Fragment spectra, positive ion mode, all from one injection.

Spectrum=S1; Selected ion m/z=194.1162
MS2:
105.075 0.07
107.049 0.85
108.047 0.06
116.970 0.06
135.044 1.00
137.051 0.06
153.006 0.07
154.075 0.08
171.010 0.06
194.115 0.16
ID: The ion is C11H16NO2+. This scan alone may not settle the call. Confidence 0.96. It comes off at 96 s.
Annotated peaks: 194.115 = C11H16NO2+ (precursor); 135.044 = C8H7O2+ (C3H9N lost); 107.049 = C7H7O+ (C4H9NO lost)

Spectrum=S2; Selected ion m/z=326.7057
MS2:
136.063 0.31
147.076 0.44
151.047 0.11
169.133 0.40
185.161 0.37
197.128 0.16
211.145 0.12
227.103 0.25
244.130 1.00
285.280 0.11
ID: Unassigned. It comes off at 255 s.

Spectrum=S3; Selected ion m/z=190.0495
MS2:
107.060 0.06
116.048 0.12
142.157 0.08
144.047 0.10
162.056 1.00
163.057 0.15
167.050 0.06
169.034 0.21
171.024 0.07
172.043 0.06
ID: Best ion formula, uncertain: C10H8NO3+. The call may need more than this one scan. It comes off at 310 s.

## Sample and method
Instrument: maXis
Run details: run type: blank
Study: C.acnes and S.aureus BHI coculture
